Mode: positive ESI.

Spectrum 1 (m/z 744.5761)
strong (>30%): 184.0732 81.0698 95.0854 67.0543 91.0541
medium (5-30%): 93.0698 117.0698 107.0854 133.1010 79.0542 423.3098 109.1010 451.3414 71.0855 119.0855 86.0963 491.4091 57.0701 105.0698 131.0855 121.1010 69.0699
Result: By mass alone: 133.1010 C10H13+, 131.0855 C10H11+, 119.0855 C9H11+, 117.0698 C9H9+, 109.1010 C8H13+, 107.0854 C8H11+, 105.0698 C8H9+, 95.0854 C7H11+, 93.0698 C7H9+, 91.0541 C7H7+, 86.0963 C5H12N+, 81.0698 C6H9+, 79.0542 C6H7+, 71.0855 C5H11+, 69.0699 C5H9+, 67.0543 C5H7+, 57.0701 C4H9+. Often a marker: 91.0541 (benzyl or tropylium); isomers are possible. No formula scored well. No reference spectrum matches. CE 27.5.

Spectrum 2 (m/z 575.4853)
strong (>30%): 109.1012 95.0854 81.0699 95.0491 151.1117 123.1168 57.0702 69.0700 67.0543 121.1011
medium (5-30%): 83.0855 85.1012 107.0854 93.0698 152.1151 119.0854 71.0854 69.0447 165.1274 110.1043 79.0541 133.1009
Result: Ion C36H64NO4+, likely [M+NH4]+ of C36H60O4; structure open. What was isolated is the M+1 isotope of that ion. Confidence 0.87. CE 27.5.

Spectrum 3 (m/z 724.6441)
strong (>30%): 59.0606 542.4539 86.0964
medium (5-30%): 109.1010 [C8H13+] 81.0698 [C6H9+] 184.0735 67.0542 [C5H7+] 95.0855 [C7H11+] 93.0698 [C7H9+] 57.0702 [C4H9+] 146.9818 60.0556 79.0540 [C6H7+]
Result: Best ion formula, uncertain: C44H86NO6+. The call may need more than this one scan. Confidence 0.65. CE 27.5.

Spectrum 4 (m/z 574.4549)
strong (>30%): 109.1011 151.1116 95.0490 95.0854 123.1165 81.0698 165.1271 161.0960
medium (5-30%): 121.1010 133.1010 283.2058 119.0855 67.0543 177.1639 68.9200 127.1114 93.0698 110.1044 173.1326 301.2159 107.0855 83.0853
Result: By mass alone: 173.1326 C13H17+, 165.1271 C11H17O+, 151.1116 C10H15O+, 133.1010 C10H13+, 127.1114 C8H15O+, 119.0855 C9H11+, 109.1011 C8H13+, 107.0855 C8H11+, 95.0854 C7H11+, 95.0490 C6H7O+, 93.0698 C7H9+, 83.0853 C6H11+, 81.0698 C6H9+, 67.0543 C5H7+. No formula scored well. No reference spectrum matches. CE 27.5.

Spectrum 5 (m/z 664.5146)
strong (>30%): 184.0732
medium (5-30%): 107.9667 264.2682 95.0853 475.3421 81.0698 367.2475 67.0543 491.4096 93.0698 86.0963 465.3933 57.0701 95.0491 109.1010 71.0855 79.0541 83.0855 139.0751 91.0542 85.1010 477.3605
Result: By mass alone: 139.0751 C8H11O2+, 109.1010 C8H13+, 95.0853 C7H11+, 95.0491 C6H7O+, 93.0698 C7H9+, 91.0542 C7H7+, 86.0963 C5H12N+, 85.1010 C6H13+, 83.0855 C6H11+, 81.0698 C6H9+, 79.0541 C6H7+, 71.0855 C5H11+, 67.0543 C5H7+, 57.0701 C4H9+. No formula scored well. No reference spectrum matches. CE 27.5.

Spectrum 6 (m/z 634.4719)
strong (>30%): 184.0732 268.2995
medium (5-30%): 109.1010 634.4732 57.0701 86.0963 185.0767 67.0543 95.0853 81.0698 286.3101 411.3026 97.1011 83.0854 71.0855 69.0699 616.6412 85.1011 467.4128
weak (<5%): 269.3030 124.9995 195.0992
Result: By mass alone: 109.1010 C8H13+, 97.1011 C7H13+, 95.0853 C7H11+, 86.0963 C5H12N+, 85.1011 C6H13+, 83.0854 C6H11+, 81.0698 C6H9+, 71.0855 C5H11+, 69.0699 C5H9+, 67.0543 C5H7+, 57.0701 C4H9+. No formula scored well. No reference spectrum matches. CE 27.5.

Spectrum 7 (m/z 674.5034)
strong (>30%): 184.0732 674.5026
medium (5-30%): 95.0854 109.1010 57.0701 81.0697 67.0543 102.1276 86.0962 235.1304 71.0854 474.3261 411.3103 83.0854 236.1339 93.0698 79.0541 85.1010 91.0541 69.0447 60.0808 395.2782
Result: By mass alone: 109.1010 C8H13+, 102.1276 C6H16N+, 95.0854 C7H11+, 93.0698 C7H9+, 91.0541 C7H7+, 86.0962 C5H12N+, 85.1010 C6H13+, 83.0854 C6H11+, 81.0697 C6H9+, 79.0541 C6H7+, 71.0854 C5H11+, 69.0447 C3H5N2+, 67.0543 C5H7+, 60.0808 C3H10N+, 57.0701 C4H9+. No formula scored well. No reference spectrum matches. CE 27.5.

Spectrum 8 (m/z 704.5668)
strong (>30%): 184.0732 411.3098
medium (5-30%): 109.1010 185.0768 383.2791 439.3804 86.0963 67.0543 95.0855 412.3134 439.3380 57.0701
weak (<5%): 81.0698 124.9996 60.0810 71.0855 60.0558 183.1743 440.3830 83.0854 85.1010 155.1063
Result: By mass alone: 109.1010 C8H13+, 95.0855 C7H11+, 86.0963 C5H12N+, 67.0543 C5H7+, 57.0701 C4H9+. No formula scored well. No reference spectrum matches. CE 27.5.

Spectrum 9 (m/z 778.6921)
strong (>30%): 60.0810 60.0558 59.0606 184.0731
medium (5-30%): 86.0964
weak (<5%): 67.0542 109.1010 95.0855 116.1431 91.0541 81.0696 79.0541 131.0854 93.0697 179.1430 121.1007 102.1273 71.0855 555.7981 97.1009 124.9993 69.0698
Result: By mass alone: 86.0964 C5H12N+, 60.0810 C3H10N+, 59.0606 C2H7N2+. No formula scored well. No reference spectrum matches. CE 27.5.

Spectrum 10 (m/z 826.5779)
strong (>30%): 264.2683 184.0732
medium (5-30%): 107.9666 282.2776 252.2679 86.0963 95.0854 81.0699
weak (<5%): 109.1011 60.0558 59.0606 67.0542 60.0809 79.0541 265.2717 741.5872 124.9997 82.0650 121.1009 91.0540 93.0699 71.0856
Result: By mass alone: 95.0854 C7H11+, 86.0963 C5H12N+, 81.0699 C6H9+. No formula scored well. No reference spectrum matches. CE 27.5.

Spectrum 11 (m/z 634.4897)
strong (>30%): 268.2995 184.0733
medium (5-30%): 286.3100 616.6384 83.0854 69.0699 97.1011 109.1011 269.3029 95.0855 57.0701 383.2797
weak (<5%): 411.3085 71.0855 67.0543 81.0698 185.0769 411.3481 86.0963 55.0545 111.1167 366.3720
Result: By mass alone: 109.1011 C8H13+, 97.1011 C7H13+, 95.0855 C7H11+, 83.0854 C6H11+, 69.0699 C5H9+, 57.0701 C4H9+. No formula scored well. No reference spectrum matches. CE 27.5.

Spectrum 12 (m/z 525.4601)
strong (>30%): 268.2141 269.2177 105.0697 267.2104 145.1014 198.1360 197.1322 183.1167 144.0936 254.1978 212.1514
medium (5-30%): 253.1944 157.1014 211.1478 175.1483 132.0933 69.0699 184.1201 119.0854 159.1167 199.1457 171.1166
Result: By mass alone: 171.1166 C13H15+, 159.1167 C12H15+, 157.1014 C12H13+, 145.1014 C11H13+, 119.0854 C9H11+, 105.0697 C8H9+, 69.0699 C5H9+. No formula scored well. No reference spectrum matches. CE 27.5.

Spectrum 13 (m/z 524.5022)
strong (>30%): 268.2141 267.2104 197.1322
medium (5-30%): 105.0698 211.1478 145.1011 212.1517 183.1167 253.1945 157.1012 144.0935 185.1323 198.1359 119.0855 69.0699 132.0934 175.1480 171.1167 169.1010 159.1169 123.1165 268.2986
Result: By mass alone: 171.1167 C13H15+, 169.1010 C13H13+, 159.1169 C12H15+, 157.1012 C12H13+, 145.1011 C11H13+, 119.0855 C9H11+, 105.0698 C8H9+, 69.0699 C5H9+. No formula scored well. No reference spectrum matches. CE 27.5.

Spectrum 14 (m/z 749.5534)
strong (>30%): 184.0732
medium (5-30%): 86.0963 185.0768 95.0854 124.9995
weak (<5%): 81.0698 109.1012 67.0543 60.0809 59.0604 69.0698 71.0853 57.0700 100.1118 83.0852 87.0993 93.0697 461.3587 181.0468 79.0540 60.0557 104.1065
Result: By mass alone: 95.0854 C7H11+, 86.0963 C5H12N+. No formula scored well. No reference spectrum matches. CE 27.5.

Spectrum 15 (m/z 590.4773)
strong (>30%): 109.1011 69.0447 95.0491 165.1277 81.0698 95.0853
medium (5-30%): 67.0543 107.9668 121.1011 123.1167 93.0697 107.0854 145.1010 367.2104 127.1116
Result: By mass alone: 145.1010 C11H13+, 127.1116 C8H15O+, 109.1011 C8H13+, 107.0854 C8H11+, 95.0853 C7H11+, 95.0491 C6H7O+, 93.0697 C7H9+, 81.0698 C6H9+, 69.0447 C3H5N2+, 67.0543 C5H7+. No formula scored well. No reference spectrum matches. CE 27.5.
